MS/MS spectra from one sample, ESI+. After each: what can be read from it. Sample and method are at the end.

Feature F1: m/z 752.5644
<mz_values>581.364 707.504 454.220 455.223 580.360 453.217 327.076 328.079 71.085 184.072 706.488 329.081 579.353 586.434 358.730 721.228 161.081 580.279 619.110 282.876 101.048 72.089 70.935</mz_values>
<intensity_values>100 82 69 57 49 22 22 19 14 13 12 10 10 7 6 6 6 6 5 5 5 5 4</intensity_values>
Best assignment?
Losses from the precursor: C2H7N to 707.504. By mass alone: 161.081 C8H9N4+, 71.085 C5H11+. Retention time: 13.4 min.

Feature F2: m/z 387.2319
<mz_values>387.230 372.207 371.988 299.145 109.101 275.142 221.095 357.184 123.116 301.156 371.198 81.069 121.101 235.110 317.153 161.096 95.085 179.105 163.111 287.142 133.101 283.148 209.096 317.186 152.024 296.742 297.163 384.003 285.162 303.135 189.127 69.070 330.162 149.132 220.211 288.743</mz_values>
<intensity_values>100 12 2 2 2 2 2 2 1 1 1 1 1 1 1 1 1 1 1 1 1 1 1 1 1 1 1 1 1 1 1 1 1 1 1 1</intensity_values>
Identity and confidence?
Ranked ion formulas (unconfirmed): C27H31O2+ (score 0.73, explains 68%). Assuming C27H31O2+: fragments: 357.184 C25H25O2+, 317.153 C22H21O2+, 297.163 C23H21+, 287.142 C21H19O+, 285.162 C22H21+, 275.142 C20H19O+, 235.110 C17H15O+, 221.095 C16H13O+, 209.096 C15H13O+, 189.127 C13H17O+, 163.111 C11H15O+, 161.096 C11H13O+, 149.132 C11H17+, 133.101 C10H13+, 123.116 C9H15+, 121.101 C9H13+, 109.101 C8H13+, 95.085 C7H11+, 81.069 C6H9+, 69.070 C5H9+. Retention time: 10.8 min.

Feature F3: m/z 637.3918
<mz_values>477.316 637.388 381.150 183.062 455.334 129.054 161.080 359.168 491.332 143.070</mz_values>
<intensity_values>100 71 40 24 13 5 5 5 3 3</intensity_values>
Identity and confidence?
[M+Na]+ of C33H58O10; a weak lead is CCCCCCCCCCCCCCCC(=O)OCC(COC(=O)CCCCC(=O)OC)OC(=O)CCCCC(=O)OC or something close to it. Class: Glycerolipids. Retention time: 11.3 min.
Candidates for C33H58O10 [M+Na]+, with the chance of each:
CCCCCCCCCCCCCCCC(=O)OCC(COC(=O)CCCCC(=O)OC)OC(=O)CCCCC(=O)OC, p=0.52
C=C(CCCCCCCCCCCCCC)OOCC(COC(=O)CCCCC(=O)OC)OC(=O)CCCCC(=O)OC, p=0.12
not listed, p=0.36
Peaks:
129.054: C6H9O3+
161.080: C7H13O4+
183.062: C7H12NaO4+
359.168: C17H27O8+
381.150: C17H26NaO8+
477.316: C26H46NaO6+ (C7H12O4 lost)
637.388: C33H58NaO10+ (precursor)

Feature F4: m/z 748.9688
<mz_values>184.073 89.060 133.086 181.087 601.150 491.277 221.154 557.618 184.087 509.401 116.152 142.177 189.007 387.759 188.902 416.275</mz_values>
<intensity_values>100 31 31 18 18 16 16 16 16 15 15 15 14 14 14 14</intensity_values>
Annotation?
By mass alone: 133.086 C6H13O3+, 89.060 C4H9O2+. Possible markers: 133.086 (polyethylene glycol unit), 89.060 (polyethylene glycol unit). Retention time: 9.4 min.

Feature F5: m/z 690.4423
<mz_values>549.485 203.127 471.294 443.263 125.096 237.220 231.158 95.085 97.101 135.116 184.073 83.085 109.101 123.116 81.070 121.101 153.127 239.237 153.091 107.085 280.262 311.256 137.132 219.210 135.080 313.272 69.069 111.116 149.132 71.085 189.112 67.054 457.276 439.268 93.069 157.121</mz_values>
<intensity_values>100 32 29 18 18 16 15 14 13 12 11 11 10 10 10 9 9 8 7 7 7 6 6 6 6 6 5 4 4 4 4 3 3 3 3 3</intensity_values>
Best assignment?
Likely formula C35H60O12 ([M+NH4]+, ion C35H64NO12+). Class: Glycerolipids. Retention time: 10.5 min.
Peaks:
69.069: C5H9+
81.070: C6H9+
83.085: C6H11+
95.085: C7H11+
97.101: C7H13+
107.085: C8H11+
109.101: C8H13+
111.116: C8H15+
121.101: C9H13+
123.116: C9H15+
125.096: C8H13O+
135.080: C9H11O+
135.116: C10H15+
137.132: C10H17+
149.132: C11H17+
153.091: C9H13O2+
153.127: C10H17O+
184.073: C9H12O4+•
203.127: C10H19O4+
219.210: C16H27+
231.158: C12H23O4+
237.220: C16H29O+
239.237: C16H31O+
280.262: C18H34NO+
313.272: C19H37O3+
443.263: C23H39O8+
471.294: C25H43O8+

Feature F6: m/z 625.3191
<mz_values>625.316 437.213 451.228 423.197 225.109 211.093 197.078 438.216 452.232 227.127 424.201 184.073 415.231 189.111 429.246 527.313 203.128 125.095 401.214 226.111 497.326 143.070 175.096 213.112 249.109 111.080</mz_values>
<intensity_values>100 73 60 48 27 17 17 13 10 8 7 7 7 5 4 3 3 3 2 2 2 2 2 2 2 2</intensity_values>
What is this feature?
Best ion formula, uncertain: C30H50NaO12+. Retention time: 9.4 min.
Peaks:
189.111: C9H17O4+
197.078: C8H14NaO4+
211.093: C9H16NaO4+
225.109: C10H18NaO4+
227.127: C12H19O4+
415.231: C21H35O8+
423.197: C20H32NaO8+
429.246: C22H37O8+ (C8H13NaO4 lost)
437.213: C21H34NaO8+ (C9H16O4 lost)
451.228: C22H36NaO8+ (C8H14O4 lost)
625.316: C30H50NaO12+ (precursor)

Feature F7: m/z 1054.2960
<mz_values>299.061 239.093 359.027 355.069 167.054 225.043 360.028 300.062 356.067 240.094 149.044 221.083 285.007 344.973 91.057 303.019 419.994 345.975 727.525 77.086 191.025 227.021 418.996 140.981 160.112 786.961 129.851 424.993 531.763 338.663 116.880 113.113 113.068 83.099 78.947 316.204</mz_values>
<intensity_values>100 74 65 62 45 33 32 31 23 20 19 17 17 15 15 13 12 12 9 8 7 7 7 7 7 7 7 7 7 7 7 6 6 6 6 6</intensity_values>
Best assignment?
Likely siloxane background ion. Retention time: 11.9 min.

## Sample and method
Source given for the study: environmental samples
MS platform: LTQ Orbitrap Elite
Material: seawater or river water
Setting: surf zone
Extract: PPL solid-phase extraction
Site: Imperial Beach
Latitude and longitude as deposited: 32.58 N, 117.13 W
Method: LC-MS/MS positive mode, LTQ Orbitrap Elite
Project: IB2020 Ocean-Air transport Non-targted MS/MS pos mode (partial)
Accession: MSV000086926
